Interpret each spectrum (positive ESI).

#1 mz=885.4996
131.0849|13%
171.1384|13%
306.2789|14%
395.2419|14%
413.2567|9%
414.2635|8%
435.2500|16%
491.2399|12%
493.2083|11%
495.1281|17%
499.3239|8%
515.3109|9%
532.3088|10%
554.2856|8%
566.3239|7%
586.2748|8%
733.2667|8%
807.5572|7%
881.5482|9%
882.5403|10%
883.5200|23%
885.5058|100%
Small ions: 171.1384 C10H19O2+, 131.0849 C10H11+. No formula scored well. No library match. Elutes at 302 s.

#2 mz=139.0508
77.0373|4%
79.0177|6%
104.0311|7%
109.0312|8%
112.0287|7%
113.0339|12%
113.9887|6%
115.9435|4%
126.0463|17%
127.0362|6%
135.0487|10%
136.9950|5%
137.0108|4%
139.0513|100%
Tentative composition C6H7N2O2+. A better scan would help confirm this. Elutes at 88 s.

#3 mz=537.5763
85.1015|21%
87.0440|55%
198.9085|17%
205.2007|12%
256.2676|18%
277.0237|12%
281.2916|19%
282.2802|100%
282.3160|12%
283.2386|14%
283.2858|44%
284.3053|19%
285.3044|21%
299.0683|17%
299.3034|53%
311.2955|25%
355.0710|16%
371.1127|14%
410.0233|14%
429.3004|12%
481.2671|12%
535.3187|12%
Small ions: 87.0440 C4H7O2+, 85.1015 C6H13+. No formula scored well. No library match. Elutes at 557 s.

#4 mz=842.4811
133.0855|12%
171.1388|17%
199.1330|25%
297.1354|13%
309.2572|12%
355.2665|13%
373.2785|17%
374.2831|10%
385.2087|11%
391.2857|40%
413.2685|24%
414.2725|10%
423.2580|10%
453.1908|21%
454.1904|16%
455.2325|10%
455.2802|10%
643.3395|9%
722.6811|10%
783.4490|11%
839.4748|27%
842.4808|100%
No formula scored well. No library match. Elutes at 302 s.

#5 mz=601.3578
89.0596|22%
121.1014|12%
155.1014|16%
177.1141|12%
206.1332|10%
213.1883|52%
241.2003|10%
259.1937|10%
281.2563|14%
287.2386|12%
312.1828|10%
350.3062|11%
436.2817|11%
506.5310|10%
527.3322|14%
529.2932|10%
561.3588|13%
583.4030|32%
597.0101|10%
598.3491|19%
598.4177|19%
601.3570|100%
Small ions: 121.1014 C9H13+, 89.0596 C4H9O2+. No formula scored well. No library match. Elutes at 352 s.

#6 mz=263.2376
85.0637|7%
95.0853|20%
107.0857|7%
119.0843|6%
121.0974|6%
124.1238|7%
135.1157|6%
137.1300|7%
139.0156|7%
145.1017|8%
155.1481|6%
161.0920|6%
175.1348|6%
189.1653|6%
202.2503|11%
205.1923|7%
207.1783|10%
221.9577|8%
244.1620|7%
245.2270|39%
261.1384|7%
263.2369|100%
The ion is C18H31O+. Elutes at 360 s.

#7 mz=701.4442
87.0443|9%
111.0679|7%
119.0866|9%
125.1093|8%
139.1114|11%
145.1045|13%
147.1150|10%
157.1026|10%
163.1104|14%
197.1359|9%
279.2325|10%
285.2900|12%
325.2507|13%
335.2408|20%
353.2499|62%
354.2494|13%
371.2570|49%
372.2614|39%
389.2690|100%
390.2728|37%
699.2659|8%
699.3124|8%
Small ions: 139.1114 C9H15O+, 87.0443 C4H7O2+. No formula scored well. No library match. Elutes at 306 s.

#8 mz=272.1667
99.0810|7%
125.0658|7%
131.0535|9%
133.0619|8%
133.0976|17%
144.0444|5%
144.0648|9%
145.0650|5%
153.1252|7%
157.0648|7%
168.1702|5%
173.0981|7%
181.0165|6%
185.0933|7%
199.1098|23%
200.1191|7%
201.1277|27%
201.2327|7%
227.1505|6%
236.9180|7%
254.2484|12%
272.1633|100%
Small ions: 99.0810 C6H11O+. No formula scored well. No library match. Elutes at 235 s.

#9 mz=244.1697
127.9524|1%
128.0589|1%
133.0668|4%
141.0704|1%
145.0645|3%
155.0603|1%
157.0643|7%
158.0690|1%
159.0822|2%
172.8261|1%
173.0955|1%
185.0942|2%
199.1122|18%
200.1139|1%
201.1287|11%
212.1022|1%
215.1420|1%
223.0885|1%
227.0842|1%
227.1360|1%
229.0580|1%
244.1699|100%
The ion is C16H22NO+. A better scan would help confirm this. Confidence 0.98. Elutes at 166 s.
Annotated peaks: 244.1699 = C16H22NO+ precursor; 199.1122 = C14H15O+; 173.0955 = C12H13O+; 157.0643 = C11H9O+; 145.0645 = C10H9O+; 141.0704 = C11H9+

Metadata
Organism: Homo sapiens
Mass spectrometer: maXis
Study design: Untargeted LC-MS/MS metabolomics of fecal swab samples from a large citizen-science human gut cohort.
Clinical group: healthy
Material: feces
Extract: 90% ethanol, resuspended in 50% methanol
Study: AmericanGut3K dataset
